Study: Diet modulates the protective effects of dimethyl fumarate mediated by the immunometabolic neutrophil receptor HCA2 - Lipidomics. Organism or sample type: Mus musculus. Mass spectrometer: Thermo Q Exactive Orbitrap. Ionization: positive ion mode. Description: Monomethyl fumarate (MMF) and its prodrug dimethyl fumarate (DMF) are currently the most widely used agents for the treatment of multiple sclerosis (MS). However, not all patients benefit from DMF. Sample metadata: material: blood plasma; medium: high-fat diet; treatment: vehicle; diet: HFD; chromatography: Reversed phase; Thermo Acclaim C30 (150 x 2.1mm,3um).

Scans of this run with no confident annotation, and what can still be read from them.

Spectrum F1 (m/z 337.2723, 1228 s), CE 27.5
55.055 20 C4H7+
57.034 21 C3H5O+
67.055 53 C5H7+
69.070 41 C5H9+
81.070 57 C6H9+
83.086 32 C6H11+
91.951 18
93.070 10 C7H9+
95.086 50 C7H11+
107.086 15 C8H11+
109.102 21 C8H13+
121.101 25 C9H13+
123.042 11
123.118 13 C9H15+
245.229 13 C18H29+ (loss of C3H8O3)
337.275 100 C21H37O3+ precursor
Annotation: Tentative composition C21H37O3+.

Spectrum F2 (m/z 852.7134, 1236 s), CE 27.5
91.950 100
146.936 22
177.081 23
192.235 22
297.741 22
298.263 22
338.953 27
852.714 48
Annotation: Tentative composition C53H96NaO6+. The selected precursor is its M+1 isotope peak.

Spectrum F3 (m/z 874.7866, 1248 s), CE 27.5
67.055 49 C5H7+
69.070 38 C5H9+
71.086 36 C5H11+
81.070 84 C6H9+
82.074 20
83.086 48 C6H11+
84.089 14
85.102 23 C6H13+
91.951 16
93.070 12 C7H9+
95.086 89 C7H11+
96.089 19
97.102 30 C7H13+
107.086 14 C8H11+
109.102 52 C8H13+
110.105 17
111.117 20 C8H15+
121.102 28 C9H13+
123.117 30 C9H15+
124.121 12
135.117 22 C10H15+
137.133 11 C10H17+
149.133 13 C11H17+
239.238 16 C16H31O+
263.238 16 C18H31O+
264.241 16
265.253 19 C18H33O+
266.256 15
575.504 20 C37H67O4+
576.508 78
577.514 100
578.525 70
579.527 81
601.518 14 C39H69O4+
602.526 63
603.527 82
Annotation: Tentative composition C55H104NO6+. Class: Glycerolipids. Another ion of the same compound would help confirm this.

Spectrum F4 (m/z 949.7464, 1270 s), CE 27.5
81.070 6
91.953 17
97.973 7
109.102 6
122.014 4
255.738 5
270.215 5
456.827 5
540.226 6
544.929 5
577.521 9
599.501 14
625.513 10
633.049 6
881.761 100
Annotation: By mass alone: 109.102 C8H13+, 81.070 C6H9+.

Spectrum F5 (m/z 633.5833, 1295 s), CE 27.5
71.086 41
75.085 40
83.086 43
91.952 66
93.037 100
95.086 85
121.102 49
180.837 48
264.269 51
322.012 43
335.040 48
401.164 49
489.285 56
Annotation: Tentative composition C41H77O4+. Much of the strong signal is not assigned to this ion.

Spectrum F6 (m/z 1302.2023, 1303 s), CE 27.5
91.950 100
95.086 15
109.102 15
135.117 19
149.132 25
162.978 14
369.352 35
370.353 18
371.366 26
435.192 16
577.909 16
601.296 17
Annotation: By mass alone: 135.117 C10H15+, 109.102 C8H13+, 95.086 C7H11+.

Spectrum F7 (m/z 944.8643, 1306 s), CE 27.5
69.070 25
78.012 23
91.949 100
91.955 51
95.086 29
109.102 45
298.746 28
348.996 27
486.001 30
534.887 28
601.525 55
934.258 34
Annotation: Tentative composition C60H114NO6+. Much of the strong signal is not assigned to this ion.

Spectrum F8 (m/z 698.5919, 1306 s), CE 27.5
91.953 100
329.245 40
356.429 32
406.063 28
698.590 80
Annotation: Tentative composition C47H78NaO2+. The selected precursor is its M+1 isotope peak.

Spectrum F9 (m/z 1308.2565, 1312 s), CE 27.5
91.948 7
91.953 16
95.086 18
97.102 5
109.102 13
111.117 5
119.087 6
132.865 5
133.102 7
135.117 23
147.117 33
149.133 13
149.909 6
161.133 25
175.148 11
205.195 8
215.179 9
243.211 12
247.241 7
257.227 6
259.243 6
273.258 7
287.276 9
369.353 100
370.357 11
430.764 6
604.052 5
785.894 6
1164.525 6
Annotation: By mass alone: 149.133 C11H17+, 147.117 C11H15+, 135.117 C10H15+, 133.102 C10H13+, 119.087 C9H11+, 109.102 C8H13+, 97.102 C7H13+, 95.086 C7H11+.

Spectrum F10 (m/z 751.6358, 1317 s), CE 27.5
83.086 10 C6H11+
91.952 12
118.120 10
345.401 9
369.358 11
383.293 100
386.705 12
751.635 75 C51H84NaO2+ precursor
Annotation: Probably CE 24:4, C51H84O2, as [M+Na]+. Another ion of the same compound would help confirm this.

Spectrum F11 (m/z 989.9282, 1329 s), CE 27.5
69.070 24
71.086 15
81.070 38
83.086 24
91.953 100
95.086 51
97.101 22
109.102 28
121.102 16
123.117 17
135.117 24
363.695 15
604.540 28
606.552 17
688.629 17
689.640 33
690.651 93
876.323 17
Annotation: Ion formula C63H122NO6+; adduct and structure open. Class: Glycerolipids. The selected precursor is its M+1 isotope peak.

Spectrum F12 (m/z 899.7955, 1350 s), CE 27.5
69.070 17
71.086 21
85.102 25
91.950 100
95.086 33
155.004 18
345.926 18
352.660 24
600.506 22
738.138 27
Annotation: Tentative composition C57H104NO6+. The selected precursor is its M+1 isotope peak. The spectrum may be mixed.

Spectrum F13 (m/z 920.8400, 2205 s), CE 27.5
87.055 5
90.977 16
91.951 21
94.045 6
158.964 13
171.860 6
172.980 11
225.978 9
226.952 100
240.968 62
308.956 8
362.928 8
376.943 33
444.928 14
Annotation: Reads as salt cluster ion (C14H15O26Na14+).
